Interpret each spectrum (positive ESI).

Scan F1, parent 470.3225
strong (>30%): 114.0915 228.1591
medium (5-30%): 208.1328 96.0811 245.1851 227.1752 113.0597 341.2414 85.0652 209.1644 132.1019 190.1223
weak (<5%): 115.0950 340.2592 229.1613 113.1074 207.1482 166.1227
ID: Fragments with one fitting formula: 132.1019 C6H14NO2+, 114.0915 C6H12NO+, 113.0597 C6H9O2+, 96.0811 C6H10N+, 85.0652 C5H9O+. Elutes at 2.2 min.

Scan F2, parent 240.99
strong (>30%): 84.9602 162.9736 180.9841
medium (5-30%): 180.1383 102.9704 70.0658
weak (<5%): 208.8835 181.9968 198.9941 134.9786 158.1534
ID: Reads as inorganic or metal-containing ion. Elutes at 2.2 min.

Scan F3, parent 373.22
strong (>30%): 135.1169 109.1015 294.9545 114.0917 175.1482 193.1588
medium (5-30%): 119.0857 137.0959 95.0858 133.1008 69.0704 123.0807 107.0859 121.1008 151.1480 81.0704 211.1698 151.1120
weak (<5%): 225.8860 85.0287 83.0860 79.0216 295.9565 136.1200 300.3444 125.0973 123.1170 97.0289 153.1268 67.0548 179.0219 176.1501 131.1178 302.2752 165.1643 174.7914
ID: Fragments with one fitting formula: 137.0959 C9H13O+, 135.1169 C10H15+, 123.0807 C8H11O+, 119.0857 C9H11+, 114.0917 C6H12NO+, 109.1015 C8H13+, 95.0858 C7H11+, 69.0704 C5H9+. Elutes at 2.2 min.

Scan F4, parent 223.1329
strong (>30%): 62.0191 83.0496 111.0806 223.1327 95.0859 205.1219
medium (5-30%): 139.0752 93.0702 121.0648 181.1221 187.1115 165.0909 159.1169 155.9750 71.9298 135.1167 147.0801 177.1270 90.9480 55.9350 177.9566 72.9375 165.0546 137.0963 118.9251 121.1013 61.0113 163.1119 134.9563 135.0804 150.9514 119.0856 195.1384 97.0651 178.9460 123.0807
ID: Fragments with one fitting formula: 159.1169 C12H15+, 137.0963 C9H13O+, 135.1167 C10H15+, 121.0648 C8H9O+, 111.0806 C7H11O+, 95.0859 C7H11+, 93.0702 C7H9+, 83.0496 C5H7O+. Elutes at 2.2 min.

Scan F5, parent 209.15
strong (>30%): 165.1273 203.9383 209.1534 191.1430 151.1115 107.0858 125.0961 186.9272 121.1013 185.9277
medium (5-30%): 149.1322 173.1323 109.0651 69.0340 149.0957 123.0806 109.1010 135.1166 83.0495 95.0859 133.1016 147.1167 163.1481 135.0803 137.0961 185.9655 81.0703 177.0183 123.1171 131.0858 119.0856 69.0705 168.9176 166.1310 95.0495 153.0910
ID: Fragments with one fitting formula: 69.0705 C5H9+. Elutes at 2.2 min.

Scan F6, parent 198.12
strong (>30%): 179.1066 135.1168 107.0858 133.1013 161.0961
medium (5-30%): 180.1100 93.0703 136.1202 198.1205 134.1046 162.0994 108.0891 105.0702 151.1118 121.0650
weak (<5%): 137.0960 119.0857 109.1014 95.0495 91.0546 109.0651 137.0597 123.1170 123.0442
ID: [M+H]+ of C11H16O3, probably Loliolide, CC1(C)CC(O)CC2(C)OC(=O)C=C12. Class: Benzofurans. What was isolated is the M+1 isotope of that ion. Elutes at 2.2 min.

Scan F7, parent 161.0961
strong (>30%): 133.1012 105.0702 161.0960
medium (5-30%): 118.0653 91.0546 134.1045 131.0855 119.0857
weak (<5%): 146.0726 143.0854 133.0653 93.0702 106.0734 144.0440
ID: Fragments with one fitting formula: 131.0855 C10H11+, 119.0857 C9H11+, 118.0653 C8H8N+, 105.0702 C8H9+, 91.0546 C7H7+. Elutes at 2.2 min.

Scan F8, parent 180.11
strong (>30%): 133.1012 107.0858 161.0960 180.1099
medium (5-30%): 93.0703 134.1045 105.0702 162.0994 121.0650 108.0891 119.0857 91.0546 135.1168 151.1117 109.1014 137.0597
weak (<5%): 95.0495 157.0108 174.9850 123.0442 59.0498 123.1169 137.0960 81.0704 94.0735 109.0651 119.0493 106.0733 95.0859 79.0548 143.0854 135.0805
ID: Likely formula C11H14O2 ([M+H]+, ion C11H15O2+). What was isolated is the M+1 isotope of that ion. Elutes at 2.2 min.

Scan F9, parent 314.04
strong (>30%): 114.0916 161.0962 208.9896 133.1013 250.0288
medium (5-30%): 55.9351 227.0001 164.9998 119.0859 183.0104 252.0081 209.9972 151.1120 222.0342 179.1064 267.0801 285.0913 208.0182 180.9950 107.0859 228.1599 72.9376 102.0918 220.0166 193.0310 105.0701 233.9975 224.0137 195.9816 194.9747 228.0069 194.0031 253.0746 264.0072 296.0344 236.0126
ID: Fragments with one fitting formula: 107.0859 C8H11+, 105.0701 C8H9+, 102.0918 C5H12NO+. Elutes at 2.2 min.

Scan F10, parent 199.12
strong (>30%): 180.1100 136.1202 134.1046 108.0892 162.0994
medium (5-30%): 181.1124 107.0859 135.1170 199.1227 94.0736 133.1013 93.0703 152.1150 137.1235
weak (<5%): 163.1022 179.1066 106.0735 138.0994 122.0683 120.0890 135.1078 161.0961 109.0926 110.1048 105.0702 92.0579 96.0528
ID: Fragments with one fitting formula: 135.1170 C10H15+, 107.0859 C8H11+, 93.0703 C7H9+. Elutes at 2.3 min.

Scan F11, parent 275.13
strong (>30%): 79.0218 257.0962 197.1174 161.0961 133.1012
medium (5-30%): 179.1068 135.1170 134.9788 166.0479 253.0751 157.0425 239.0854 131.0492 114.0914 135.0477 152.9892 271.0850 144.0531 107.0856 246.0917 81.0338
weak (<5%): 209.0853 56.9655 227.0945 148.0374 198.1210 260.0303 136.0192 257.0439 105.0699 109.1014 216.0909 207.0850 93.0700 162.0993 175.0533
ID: Fragments with one fitting formula: 135.1170 C10H15+, 107.0856 C8H11+, 81.0338 C5H5O+. Elutes at 2.3 min.

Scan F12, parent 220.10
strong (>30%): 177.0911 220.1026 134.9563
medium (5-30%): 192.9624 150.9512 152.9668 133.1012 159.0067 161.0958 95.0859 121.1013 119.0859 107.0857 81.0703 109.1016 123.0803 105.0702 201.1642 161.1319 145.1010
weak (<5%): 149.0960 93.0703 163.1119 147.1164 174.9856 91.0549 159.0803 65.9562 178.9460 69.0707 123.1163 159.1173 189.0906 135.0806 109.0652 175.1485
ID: Fragments with one fitting formula: 145.1010 C11H13+, 109.1016 C8H13+, 95.0859 C7H11+, 81.0703 C6H9+. Elutes at 2.3 min.

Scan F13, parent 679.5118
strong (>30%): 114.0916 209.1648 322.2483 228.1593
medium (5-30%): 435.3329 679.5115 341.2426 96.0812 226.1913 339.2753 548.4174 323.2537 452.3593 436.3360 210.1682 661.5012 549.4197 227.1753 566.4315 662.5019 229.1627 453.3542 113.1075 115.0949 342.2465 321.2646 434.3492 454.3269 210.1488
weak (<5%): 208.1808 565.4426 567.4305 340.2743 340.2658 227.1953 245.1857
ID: Fragments with one fitting formula: 114.0916 C6H12NO+, 113.1075 C6H13N2+, 96.0812 C6H10N+. Elutes at 2.3 min.

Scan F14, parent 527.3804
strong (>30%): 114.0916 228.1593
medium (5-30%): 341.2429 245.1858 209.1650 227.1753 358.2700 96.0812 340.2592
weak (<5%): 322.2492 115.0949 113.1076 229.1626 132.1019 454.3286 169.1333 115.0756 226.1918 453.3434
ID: Fragments with one fitting formula: 114.0916 C6H12NO+, 96.0812 C6H10N+. Elutes at 2.3 min.

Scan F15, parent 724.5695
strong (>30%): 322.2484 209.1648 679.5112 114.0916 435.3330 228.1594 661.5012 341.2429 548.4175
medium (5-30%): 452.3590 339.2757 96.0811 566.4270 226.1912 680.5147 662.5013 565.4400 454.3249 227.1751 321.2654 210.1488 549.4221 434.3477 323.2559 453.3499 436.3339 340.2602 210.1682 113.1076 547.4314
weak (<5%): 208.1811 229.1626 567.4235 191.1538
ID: Fragments with one fitting formula: 114.0916 C6H12NO+, 113.1076 C6H13N2+, 96.0811 C6H10N+. Elutes at 2.3 min.

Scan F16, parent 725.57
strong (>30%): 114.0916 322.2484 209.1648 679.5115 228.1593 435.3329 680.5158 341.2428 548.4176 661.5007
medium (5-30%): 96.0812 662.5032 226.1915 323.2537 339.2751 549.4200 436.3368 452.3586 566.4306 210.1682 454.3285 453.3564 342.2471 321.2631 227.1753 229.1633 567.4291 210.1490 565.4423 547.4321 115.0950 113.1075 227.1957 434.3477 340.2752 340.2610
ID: Fragments with one fitting formula: 114.0916 C6H12NO+, 113.1075 C6H13N2+, 96.0812 C6H10N+. Elutes at 2.3 min.

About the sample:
Organism: Euphorbiaceae
Mass spectrometer: Q-Exactive Plus
Preparation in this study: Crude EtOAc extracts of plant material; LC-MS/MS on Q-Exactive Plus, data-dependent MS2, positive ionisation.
Run details: setting: New Caledonia; method: Q-Exactive Plus, ddMS2, positive mode; material: plant crude extract; extract: ethyl acetate
Dataset: New Caledonian Euphorbiaceae part2
Accession: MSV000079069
